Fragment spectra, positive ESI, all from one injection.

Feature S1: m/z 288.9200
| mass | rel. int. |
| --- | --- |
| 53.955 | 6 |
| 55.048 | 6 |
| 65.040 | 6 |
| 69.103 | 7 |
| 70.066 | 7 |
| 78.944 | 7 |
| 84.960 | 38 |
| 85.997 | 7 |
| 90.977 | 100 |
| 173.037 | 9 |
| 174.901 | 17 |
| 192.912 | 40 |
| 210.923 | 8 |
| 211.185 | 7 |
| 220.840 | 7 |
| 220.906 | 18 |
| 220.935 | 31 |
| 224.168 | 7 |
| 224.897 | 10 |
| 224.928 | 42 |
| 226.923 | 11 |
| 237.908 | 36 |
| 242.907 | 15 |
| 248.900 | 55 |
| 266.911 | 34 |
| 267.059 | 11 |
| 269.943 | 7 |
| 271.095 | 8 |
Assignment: Likely inorganic or metal-containing ion. Estimated probability 0.80. It comes off at 168 s.

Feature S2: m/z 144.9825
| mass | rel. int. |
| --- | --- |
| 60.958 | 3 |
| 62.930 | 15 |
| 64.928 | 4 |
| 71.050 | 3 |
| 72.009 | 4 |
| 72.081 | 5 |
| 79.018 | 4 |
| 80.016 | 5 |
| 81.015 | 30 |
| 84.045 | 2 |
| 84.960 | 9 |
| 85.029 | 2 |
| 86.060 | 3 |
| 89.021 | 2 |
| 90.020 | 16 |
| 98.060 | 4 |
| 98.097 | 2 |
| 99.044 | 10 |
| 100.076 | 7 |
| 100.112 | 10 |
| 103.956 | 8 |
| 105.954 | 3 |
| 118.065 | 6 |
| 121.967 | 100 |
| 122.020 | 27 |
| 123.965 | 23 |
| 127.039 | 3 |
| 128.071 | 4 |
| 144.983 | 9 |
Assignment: Likely inorganic or metal-containing ion. This scan alone may not settle the call. Estimated probability 0.78. It comes off at 122 s.

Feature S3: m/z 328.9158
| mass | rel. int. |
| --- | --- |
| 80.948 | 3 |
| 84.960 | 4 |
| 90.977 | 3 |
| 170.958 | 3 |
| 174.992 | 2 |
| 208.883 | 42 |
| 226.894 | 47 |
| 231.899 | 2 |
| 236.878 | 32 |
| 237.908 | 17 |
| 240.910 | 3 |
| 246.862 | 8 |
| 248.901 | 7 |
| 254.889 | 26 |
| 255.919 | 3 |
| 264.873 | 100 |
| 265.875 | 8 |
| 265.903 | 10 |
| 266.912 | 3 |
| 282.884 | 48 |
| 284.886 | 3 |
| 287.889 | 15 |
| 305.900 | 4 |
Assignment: Likely inorganic or metal-containing ion. Estimated probability 0.80. It comes off at 152 s.

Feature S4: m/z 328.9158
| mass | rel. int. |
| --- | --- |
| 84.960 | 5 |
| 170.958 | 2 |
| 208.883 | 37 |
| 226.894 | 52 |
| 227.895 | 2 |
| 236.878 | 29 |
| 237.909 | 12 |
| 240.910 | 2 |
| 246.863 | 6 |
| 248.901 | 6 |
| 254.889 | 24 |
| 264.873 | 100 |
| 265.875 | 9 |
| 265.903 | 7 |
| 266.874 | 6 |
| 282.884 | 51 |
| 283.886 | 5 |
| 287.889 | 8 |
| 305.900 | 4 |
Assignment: Likely inorganic or metal-containing ion. Estimated probability 0.80. It comes off at 104 s.

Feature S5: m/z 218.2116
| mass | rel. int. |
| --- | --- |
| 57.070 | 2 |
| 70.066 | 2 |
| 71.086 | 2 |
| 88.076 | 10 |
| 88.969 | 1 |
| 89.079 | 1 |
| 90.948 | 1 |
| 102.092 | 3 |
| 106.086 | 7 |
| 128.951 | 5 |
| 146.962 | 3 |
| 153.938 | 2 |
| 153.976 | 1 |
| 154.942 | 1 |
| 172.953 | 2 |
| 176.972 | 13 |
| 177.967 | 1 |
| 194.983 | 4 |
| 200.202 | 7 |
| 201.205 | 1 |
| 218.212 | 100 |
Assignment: Composition C12H28NO2+; not identified further. Likely class: Fatty Acyls. Estimated probability 1.00. It comes off at 169 s.
Fragment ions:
  57.070 C4H9+ loss of C8H19NO2
  71.086 C5H11+ loss of C7H17NO2
  200.202 C12H26NO+ loss of H2O
  218.212 precursor

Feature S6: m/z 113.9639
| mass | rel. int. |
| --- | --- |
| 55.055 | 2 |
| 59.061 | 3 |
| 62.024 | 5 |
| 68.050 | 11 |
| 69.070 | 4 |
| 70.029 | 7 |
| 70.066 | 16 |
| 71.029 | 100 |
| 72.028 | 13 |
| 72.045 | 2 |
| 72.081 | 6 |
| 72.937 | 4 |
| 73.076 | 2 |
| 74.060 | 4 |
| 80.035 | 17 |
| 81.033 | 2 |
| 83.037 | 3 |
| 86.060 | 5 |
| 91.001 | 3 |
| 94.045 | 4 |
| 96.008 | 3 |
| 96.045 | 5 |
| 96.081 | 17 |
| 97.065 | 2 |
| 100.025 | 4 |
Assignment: Unknown. It comes off at 190 s.

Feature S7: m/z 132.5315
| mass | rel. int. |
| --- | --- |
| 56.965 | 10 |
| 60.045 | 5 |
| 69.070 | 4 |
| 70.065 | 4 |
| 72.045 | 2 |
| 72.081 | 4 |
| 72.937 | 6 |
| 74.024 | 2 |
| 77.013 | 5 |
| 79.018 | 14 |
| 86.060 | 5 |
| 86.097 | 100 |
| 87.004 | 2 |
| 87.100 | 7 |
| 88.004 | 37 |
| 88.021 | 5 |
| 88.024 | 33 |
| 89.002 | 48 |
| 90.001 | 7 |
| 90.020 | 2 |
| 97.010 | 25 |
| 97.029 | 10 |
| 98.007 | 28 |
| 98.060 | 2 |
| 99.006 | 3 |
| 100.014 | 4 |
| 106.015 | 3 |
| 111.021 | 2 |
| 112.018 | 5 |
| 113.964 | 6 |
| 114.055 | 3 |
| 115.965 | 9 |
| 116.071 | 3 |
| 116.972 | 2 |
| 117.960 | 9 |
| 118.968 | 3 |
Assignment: Unknown. It comes off at 156 s.

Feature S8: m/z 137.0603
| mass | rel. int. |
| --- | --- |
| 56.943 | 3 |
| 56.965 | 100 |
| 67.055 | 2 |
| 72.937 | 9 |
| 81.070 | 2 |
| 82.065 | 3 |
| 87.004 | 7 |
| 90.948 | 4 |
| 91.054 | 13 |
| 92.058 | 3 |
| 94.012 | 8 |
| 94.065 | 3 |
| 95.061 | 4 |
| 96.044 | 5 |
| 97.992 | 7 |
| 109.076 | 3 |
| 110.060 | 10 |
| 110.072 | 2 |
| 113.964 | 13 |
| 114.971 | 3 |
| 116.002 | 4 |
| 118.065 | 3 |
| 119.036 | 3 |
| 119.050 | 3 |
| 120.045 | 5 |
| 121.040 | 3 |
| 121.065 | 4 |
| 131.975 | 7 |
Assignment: Ion formula probably C8H9O2+. The call may need more than this one scan. It comes off at 154 s.

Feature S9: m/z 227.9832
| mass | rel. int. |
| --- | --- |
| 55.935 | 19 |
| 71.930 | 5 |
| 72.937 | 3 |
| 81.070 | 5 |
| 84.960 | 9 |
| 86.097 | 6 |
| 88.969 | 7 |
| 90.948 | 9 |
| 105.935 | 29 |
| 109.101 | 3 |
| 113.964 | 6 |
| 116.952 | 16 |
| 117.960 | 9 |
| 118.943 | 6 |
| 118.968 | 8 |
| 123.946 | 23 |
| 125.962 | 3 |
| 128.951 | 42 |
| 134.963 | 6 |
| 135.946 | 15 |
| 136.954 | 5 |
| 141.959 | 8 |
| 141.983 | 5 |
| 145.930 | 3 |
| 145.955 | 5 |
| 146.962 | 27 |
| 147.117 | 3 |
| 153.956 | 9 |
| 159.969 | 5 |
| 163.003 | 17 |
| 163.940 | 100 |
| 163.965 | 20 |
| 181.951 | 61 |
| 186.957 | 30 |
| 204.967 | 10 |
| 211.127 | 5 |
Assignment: Likely inorganic or metal-containing ion. Estimated probability 0.80. It comes off at 119 s.

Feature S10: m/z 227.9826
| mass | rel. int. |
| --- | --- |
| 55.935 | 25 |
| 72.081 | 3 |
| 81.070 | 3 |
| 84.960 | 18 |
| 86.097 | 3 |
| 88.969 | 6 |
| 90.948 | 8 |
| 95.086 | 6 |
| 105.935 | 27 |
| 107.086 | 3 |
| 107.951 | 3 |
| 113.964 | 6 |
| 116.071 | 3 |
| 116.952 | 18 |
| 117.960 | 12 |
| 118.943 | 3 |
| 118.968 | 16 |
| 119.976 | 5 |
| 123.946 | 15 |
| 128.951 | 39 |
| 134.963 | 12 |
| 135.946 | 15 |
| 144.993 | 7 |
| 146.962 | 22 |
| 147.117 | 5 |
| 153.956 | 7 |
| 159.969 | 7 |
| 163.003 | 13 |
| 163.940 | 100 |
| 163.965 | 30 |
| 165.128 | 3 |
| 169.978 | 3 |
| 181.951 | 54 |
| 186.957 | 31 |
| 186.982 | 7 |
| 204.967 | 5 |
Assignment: Likely inorganic or metal-containing ion. Estimated probability 0.80. It comes off at 155 s.

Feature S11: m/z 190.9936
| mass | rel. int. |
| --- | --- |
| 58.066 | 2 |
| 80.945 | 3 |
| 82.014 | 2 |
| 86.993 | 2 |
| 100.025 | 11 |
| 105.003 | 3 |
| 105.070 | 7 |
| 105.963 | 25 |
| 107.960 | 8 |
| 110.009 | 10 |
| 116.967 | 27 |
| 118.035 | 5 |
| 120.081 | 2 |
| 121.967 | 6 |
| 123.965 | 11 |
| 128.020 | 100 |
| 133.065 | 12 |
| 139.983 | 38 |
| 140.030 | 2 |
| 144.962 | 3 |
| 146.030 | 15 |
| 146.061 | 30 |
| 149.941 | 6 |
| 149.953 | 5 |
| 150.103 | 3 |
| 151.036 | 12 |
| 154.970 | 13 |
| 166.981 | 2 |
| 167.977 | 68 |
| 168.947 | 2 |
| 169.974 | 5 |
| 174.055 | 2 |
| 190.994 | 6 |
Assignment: Likely inorganic or metal-containing ion. Estimated probability 0.80. It comes off at 183 s.

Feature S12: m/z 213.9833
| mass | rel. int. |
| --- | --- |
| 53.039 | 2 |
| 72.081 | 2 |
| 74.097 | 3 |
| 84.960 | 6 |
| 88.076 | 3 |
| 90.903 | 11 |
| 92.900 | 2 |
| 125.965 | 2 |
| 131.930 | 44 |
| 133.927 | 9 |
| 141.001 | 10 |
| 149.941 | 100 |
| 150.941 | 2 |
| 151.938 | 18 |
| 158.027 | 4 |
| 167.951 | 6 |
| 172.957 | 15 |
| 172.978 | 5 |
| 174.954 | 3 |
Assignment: Likely inorganic or metal-containing ion. Estimated probability 0.80. It comes off at 156 s.

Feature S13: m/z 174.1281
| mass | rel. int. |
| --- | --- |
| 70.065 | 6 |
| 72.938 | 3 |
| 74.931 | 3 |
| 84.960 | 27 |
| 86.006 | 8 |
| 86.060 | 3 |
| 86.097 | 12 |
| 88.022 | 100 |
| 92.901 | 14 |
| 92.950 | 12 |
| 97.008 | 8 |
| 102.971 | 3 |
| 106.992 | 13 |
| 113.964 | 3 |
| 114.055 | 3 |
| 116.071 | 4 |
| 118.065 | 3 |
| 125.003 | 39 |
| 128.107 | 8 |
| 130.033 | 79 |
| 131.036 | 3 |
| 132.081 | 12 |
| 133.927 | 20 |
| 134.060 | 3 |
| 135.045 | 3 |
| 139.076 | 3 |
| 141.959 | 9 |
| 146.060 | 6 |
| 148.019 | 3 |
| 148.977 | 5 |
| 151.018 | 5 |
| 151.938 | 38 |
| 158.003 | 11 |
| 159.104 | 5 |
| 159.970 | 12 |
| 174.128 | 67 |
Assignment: Ion formula probably C12H16N+. The call may need more than this one scan. Some main peaks are unassigned, so the spectrum may be mixed. It comes off at 163 s.

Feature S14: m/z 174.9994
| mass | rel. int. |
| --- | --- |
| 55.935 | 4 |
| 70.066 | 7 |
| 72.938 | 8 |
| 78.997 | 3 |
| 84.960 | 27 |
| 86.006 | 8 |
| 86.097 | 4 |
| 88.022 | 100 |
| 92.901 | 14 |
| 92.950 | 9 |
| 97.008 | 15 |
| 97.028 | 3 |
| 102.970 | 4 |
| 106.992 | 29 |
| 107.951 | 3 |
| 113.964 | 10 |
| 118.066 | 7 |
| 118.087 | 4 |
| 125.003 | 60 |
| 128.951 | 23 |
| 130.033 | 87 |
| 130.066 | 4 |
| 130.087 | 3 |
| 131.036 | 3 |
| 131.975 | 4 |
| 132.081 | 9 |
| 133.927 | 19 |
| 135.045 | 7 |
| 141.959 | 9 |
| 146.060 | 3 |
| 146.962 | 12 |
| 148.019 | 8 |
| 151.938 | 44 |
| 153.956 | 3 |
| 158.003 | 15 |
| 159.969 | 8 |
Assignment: Unassigned. It comes off at 162 s.

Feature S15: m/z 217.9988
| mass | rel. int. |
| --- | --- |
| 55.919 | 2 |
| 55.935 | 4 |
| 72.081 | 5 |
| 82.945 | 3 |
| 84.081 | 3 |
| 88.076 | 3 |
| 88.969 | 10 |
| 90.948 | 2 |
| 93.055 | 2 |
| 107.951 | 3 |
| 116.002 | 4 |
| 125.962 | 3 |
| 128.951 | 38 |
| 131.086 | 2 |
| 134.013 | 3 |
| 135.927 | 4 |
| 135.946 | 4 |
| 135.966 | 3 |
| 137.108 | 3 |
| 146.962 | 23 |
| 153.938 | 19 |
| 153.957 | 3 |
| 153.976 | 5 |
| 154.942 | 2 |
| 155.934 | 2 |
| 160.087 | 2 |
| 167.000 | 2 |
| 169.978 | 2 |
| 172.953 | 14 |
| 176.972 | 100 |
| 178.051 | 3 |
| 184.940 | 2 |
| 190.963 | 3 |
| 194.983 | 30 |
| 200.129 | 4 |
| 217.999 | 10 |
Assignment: Likely inorganic or metal-containing ion. Estimated probability 0.80. It comes off at 180 s.

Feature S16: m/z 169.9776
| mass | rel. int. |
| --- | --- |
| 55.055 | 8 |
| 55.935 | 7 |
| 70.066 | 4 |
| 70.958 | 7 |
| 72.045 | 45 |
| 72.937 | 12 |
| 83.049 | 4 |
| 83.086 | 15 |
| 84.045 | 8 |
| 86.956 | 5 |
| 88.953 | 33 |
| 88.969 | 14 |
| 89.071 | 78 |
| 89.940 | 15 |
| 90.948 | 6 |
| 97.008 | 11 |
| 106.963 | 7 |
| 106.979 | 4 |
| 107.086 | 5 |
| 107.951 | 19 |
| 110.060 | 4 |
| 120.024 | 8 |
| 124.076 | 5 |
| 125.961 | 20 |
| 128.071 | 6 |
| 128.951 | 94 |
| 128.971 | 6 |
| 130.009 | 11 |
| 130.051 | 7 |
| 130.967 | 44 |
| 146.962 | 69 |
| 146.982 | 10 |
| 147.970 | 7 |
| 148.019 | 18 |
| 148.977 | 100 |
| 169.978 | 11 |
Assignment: Likely inorganic or metal-containing ion. Estimated probability 0.80. It comes off at 114 s.

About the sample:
Instrument: Q-Exactive
Run type: blank
Study: assorted dataset
